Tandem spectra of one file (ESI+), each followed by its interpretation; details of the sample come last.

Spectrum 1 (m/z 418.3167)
341.269|10000 = C20H37O4+ (loss of C2H7NO2); 83.086|3201 = C6H11+; 97.101|3044 = C7H13+; 263.237|2686; 69.070|2561 = C5H9+; 95.086|2241 = C7H11+; 245.226|2080; 81.070|1919 = C6H9+; 111.117|1876 = C8H15+; 342.272|1876; 319.194|1748; 57.070|1583 = C4H9+; 109.101|1559 = C8H13+; 299.258|1490 = C18H35O3+ (loss of C4H9NO3); 337.205|1366; 71.086|1227 = C5H11+; 86.096|1141; 360.221|1104; 123.117|942 = C9H15+; 133.101|932 = C10H13+; 147.117|881 = C11H15+; 121.101|844 = C9H13+; 161.132|815 = C12H17+; 281.248|783 = C18H33O2+ (loss of C4H11NO4); 67.054|768 = C5H7+; 125.133|758 = C9H17+; 165.127|735 = C11H17O+; 55.055|718 = C4H7+
Ion C22H44NO6+, likely [M+NH4]+ of C22H40O6; structure open. Likely class: Fatty Acyls. A better scan would help confirm this. Retention 7.6 min.

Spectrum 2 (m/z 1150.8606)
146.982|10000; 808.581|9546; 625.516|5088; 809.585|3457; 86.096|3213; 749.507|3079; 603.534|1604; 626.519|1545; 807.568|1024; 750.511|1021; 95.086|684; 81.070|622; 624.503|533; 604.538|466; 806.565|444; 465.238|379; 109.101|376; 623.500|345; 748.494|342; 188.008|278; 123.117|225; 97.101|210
Fragments with one fitting formula: 95.086 C7H11+, 86.096 C5H12N+, 81.070 C6H9+. Formula: undetermined. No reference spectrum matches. Retention 8.2 min.

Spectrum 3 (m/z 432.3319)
397.295|10000 = C23H41O5+ (loss of H2O + NH3); 117.055|8994 = C5H9O3+; 355.284|3005 = C21H39O4+ (loss of C2H7NO2); 299.258|2539 = C18H35O3+ (loss of C5H11NO3); 398.298|2317; 113.096|1949 = C7H13O+; 97.101|1781 = C7H13+; 83.086|1593 = C6H11+; 319.194|1526; 95.086|1412 = C7H11+; 337.205|1312; 85.101|1268 = C6H13+; 69.070|1118 = C5H9+; 57.034|1052 = C3H5O+; 81.070|1025 = C6H9+; 111.117|878 = C8H15+; 86.096|858; 360.221|770; 356.288|738; 109.101|715 = C8H13+; 263.237|621; 245.227|567; 57.070|548 = C4H9+; 253.252|521 = C17H33O+ (loss of C6H13NO5); 135.117|517 = C10H15+; 123.117|468 = C9H15+; 67.054|405 = C5H7+; 118.058|387
Tentative composition C23H46NO6+. Retention 7.8 min.

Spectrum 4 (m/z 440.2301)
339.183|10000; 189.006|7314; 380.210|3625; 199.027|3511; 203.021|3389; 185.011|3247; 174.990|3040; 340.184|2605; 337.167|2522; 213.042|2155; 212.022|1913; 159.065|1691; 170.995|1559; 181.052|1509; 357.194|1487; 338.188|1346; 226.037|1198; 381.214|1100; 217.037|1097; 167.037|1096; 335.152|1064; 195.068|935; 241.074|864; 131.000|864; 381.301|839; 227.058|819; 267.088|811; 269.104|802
Losses from the precursor: C2H4O2 to 380.210. Formula: undetermined. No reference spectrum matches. Retention 8.2 min.

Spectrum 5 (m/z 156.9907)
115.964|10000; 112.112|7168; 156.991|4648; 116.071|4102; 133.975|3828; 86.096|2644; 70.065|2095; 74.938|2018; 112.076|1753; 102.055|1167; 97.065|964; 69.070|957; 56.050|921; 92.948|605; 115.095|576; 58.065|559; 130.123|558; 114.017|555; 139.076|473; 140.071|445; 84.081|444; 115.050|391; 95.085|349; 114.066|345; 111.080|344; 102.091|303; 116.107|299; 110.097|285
Formula: undetermined. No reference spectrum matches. Retention 8.0 min.

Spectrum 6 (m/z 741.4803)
339.183|10000; 380.209|3425; 189.006|2642; 340.184|2131; 184.073|2089; 199.026|1567; 203.021|1565; 185.011|1472; 337.174|1382; 338.187|1133; 213.042|1022; 174.990|1014 = C4H4N2O4P+; 357.194|960; 381.211|745; 170.995|694 = C5H4N2O3P+; 212.022|594; 227.058|568; 181.052|522; 217.037|504; 335.151|504; 226.037|498; 269.105|483; 241.073|470; 195.068|431; 283.120|421; 255.089|416; 86.096|390; 378.209|375
Tentative composition C37H71N2NaO9P+. Another ion of the same compound would help confirm this. Retention 8.2 min.

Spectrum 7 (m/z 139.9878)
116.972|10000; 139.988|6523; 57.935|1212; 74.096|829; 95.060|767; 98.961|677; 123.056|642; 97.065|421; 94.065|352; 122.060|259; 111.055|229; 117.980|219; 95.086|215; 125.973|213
Reads as inorganic or metal-containing ion. A better scan would help confirm this. Retention 8.0 min.

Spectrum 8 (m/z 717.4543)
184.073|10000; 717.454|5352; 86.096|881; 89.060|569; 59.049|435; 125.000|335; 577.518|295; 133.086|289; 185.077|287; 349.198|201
Fragments with one fitting formula: 89.060 C4H9O2+, 86.096 C5H12N+. Formula: undetermined. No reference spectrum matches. Retention 8.0 min.

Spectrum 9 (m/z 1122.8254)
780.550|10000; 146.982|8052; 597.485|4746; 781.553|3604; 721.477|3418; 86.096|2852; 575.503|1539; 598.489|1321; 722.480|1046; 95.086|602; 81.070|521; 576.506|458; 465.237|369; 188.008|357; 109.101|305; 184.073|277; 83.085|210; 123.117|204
Fragments with one fitting formula: 95.086 C7H11+, 86.096 C5H12N+, 81.070 C6H9+. Formula: undetermined. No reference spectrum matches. Retention 8.2 min.

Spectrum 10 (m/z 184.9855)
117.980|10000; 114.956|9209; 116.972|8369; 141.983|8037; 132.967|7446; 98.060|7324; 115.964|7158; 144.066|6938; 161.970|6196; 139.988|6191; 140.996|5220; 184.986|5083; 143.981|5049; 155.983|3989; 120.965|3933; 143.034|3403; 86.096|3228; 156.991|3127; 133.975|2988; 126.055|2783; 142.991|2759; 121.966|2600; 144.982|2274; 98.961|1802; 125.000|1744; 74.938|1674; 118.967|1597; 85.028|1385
Reads as inorganic or metal-containing ion. Retention 7.7 min.

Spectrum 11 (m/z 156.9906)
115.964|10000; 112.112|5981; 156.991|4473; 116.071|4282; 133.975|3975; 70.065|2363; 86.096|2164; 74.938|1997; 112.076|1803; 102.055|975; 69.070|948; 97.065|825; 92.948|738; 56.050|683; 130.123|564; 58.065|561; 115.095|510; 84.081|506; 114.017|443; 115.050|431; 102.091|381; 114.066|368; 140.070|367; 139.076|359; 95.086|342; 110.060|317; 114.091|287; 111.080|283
Formula: undetermined. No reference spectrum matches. Retention 7.7 min.

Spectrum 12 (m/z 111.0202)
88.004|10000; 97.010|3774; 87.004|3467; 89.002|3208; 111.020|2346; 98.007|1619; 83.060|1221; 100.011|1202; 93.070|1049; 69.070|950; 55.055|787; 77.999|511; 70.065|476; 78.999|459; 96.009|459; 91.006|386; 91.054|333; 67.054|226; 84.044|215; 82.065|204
Formula: undetermined. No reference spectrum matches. Retention 8.2 min.

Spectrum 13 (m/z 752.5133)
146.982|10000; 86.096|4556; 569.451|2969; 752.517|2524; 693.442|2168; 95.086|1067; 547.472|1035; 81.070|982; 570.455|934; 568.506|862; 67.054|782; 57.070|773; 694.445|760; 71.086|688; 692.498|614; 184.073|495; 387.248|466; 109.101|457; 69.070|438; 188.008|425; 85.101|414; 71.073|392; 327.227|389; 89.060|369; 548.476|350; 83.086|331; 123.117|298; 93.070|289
Losses from the precursor: C3H9N to 693.442. Fragments with one fitting formula: 95.086 C7H11+, 86.096 C5H12N+, 81.070 C6H9+, 71.086 C5H11+, 67.054 C5H7+, 57.070 C4H9+. Formula: undetermined. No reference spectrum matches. Retention 8.2 min.

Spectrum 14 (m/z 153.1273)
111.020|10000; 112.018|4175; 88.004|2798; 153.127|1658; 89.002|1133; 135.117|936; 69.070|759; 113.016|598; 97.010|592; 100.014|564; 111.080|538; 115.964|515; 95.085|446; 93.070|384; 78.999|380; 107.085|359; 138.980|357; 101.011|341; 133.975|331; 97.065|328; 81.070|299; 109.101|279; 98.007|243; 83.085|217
Ion C10H17O+, likely [M+H]+ of C10H16O; structure open. Some main peaks are unassigned, so the spectrum may be mixed. Retention 8.2 min.

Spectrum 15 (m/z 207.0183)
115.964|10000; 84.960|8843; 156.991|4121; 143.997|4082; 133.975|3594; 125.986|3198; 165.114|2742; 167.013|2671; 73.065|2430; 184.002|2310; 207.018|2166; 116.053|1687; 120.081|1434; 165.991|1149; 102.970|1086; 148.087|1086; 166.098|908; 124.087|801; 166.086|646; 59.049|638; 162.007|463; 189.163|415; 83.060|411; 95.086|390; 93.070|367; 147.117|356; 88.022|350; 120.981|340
Reads as inorganic or metal-containing ion. A better scan would help confirm this. Retention 7.9 min.

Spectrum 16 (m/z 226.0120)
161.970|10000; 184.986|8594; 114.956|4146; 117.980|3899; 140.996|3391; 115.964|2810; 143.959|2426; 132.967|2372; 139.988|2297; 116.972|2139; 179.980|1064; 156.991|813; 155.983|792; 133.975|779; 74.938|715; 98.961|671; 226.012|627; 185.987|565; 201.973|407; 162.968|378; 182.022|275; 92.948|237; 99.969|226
Reads as inorganic or metal-containing ion. Retention 7.9 min.

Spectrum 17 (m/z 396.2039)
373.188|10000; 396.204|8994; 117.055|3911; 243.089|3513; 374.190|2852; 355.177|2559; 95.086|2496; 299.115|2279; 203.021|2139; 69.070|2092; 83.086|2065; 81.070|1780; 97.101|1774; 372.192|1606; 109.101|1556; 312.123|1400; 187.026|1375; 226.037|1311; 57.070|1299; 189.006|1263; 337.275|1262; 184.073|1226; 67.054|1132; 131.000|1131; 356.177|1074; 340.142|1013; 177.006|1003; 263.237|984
Losses from the precursor: C4H8 to 340.142. Fragments with one fitting formula: 117.055 C5H9O3+, 109.101 C8H13+, 97.101 C7H13+, 95.086 C7H11+, 83.086 C6H11+, 81.070 C6H9+, 69.070 C5H9+, 67.054 C5H7+, 57.070 C4H9+. Formula: undetermined. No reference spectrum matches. Retention 7.6 min.

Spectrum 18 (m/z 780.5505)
184.073|10000 = C5H15NO4P+; 146.982|2891; 86.096|2097 = C5H12N+; 780.550|967 = C44H79NO8P+ (precursor); 597.485|924; 721.477|684 = C41H70O8P+ (loss of C3H9N); 125.000|412 = C2H6O4P+; 185.077|343; 598.488|312; 95.086|293; 575.503|292; 81.070|238; 722.480|234; 60.081|213
Likely the lipid PC 36:5 (C44H78NO8P, [M+H]+). Retention 8.0 min.

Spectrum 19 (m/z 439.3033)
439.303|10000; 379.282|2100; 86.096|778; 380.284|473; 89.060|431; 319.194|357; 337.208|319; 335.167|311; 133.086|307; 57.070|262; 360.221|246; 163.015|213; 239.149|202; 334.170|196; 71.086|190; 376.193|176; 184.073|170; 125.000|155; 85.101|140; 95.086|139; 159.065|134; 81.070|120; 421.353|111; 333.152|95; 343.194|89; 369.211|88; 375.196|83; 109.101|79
Losses from the precursor: C2H4O2 to 379.282. Fragments with one fitting formula: 133.086 C6H13O3+, 95.086 C7H11+, 89.060 C4H9O2+, 86.096 C5H12N+, 85.101 C6H13+, 81.070 C6H9+, 71.086 C5H11+, 57.070 C4H9+. Formula: undetermined. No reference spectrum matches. Retention 7.7 min.

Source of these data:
MS platform: Q Exactive
Preparation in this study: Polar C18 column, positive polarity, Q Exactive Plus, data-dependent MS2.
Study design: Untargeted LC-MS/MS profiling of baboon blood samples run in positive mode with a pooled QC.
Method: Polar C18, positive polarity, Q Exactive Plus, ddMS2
Run type: pooled QC
Dataset: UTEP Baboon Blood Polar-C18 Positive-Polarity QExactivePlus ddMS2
